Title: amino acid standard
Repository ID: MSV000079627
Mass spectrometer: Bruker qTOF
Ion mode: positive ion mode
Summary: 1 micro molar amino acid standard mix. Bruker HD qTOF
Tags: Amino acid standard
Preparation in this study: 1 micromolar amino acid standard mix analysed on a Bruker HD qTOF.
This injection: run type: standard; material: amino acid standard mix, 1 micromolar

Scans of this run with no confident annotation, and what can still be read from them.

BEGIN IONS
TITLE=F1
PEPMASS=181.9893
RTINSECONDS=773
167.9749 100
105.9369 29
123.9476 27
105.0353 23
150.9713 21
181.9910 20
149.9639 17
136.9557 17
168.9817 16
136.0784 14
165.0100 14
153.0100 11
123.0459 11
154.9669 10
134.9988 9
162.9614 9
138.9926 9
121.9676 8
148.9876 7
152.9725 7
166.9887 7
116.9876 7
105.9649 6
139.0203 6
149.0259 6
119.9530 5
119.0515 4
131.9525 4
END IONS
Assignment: Reads as calcium adduct ion (CaC6H7N2Cl+). Estimated probability 0.79.

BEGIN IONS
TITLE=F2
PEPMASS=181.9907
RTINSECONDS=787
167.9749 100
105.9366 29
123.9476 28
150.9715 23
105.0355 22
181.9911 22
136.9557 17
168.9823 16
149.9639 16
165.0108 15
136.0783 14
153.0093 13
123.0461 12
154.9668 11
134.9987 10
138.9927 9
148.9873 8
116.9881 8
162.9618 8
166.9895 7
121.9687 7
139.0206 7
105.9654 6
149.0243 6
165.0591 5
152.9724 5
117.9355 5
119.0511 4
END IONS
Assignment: Reads as calcium adduct ion (CaC6H7N2Cl+). Estimated probability 0.79.

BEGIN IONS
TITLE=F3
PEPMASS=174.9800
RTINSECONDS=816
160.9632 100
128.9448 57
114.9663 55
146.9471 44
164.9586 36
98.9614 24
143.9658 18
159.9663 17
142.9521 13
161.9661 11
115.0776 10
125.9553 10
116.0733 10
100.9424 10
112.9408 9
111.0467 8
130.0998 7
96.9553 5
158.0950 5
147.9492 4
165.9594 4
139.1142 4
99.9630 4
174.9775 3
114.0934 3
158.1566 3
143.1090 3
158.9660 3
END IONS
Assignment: Reads as inorganic or metal-containing ion. Estimated probability 0.80.

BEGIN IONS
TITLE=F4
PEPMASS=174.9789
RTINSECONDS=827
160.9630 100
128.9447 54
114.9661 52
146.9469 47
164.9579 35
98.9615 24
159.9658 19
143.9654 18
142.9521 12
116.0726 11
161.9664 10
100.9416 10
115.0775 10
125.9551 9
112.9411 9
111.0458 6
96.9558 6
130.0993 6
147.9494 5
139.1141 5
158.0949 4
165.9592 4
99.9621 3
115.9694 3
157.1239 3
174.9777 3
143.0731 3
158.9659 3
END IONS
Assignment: Reads as inorganic or metal-containing ion. Estimated probability 0.80.

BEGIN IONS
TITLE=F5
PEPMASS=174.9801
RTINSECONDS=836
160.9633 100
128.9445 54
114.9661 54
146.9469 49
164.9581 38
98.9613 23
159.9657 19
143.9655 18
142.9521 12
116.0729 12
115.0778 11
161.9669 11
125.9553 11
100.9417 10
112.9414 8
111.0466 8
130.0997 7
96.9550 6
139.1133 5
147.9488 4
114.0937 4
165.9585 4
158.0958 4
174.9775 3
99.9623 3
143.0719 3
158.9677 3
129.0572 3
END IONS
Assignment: Reads as inorganic or metal-containing ion. Estimated probability 0.80.

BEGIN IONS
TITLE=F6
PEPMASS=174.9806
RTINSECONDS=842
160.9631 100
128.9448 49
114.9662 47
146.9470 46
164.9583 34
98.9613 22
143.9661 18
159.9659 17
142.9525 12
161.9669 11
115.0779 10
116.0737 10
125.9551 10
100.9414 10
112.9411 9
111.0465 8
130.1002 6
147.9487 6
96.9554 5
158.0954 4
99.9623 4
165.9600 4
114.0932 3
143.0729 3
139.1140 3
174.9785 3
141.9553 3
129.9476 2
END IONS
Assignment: Reads as inorganic or metal-containing ion. Estimated probability 0.80.

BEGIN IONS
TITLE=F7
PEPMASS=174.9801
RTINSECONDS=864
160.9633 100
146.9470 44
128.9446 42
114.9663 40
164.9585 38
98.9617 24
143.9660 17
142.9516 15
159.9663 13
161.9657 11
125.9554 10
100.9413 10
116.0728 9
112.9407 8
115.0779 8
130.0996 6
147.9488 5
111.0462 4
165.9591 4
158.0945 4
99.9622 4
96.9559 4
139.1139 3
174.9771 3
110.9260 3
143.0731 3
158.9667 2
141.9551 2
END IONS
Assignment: Reads as inorganic or metal-containing ion. Estimated probability 0.80.

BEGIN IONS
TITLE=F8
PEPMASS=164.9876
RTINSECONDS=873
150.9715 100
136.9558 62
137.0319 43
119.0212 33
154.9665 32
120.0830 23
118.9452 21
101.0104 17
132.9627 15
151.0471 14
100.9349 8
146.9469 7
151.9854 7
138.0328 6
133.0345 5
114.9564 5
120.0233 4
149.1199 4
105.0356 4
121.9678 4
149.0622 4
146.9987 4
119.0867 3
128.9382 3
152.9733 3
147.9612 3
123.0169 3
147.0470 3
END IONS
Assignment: Reads as inorganic or metal-containing ion. A better scan would help confirm this. Estimated probability 0.69.

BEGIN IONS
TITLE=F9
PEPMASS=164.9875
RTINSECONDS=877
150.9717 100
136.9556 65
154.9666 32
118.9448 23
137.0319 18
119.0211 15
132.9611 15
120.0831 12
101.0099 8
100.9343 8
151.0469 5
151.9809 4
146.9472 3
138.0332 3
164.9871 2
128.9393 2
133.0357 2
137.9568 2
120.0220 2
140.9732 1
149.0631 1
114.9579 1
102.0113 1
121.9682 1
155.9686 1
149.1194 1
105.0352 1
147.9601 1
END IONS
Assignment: Reads as inorganic or metal-containing ion. Estimated probability 0.80.

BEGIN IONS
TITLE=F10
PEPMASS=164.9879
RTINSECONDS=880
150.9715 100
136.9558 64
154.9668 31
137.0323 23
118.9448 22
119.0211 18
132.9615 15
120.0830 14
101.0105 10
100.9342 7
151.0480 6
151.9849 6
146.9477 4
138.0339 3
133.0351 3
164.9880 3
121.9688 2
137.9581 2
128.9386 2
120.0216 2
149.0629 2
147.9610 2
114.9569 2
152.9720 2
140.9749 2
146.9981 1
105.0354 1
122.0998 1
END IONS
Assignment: Reads as inorganic or metal-containing ion. Estimated probability 0.80.

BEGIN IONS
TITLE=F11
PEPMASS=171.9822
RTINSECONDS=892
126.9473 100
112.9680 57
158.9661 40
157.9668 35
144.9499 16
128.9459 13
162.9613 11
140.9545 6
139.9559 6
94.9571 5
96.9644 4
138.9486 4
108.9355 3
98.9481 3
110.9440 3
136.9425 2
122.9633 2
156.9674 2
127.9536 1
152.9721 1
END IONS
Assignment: Reads as inorganic or metal-containing ion. Estimated probability 0.80.

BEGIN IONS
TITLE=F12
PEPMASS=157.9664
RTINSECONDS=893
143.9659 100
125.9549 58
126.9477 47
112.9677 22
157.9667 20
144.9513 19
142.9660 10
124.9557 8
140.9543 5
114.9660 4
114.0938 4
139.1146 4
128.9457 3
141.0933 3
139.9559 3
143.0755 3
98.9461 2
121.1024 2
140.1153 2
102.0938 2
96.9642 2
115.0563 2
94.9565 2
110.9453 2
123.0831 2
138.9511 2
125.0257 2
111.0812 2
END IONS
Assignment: Reads as inorganic or metal-containing ion. Estimated probability 0.80.

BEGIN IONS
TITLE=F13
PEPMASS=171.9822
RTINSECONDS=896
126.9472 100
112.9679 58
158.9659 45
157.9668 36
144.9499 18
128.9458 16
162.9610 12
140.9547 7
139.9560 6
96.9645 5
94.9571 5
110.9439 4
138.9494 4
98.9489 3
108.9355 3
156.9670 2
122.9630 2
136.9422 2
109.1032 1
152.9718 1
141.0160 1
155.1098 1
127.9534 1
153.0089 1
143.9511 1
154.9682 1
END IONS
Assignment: Reads as inorganic or metal-containing ion. Estimated probability 0.80.

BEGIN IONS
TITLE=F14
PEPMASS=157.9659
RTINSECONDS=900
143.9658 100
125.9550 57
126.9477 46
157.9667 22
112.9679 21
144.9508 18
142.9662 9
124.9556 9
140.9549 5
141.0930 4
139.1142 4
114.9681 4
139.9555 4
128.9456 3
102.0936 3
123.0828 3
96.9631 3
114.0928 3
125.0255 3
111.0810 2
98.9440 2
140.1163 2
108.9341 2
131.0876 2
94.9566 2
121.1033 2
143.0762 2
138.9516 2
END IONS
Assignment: Reads as inorganic or metal-containing ion. Estimated probability 0.80.

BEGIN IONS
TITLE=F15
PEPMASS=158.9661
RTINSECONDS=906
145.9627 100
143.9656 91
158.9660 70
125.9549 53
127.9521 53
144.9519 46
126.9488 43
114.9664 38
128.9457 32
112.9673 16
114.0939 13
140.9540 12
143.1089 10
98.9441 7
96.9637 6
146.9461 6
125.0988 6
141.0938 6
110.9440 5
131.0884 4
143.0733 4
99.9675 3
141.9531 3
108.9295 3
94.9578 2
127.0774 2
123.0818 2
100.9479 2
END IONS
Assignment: Reads as inorganic or metal-containing ion. Estimated probability 0.80.
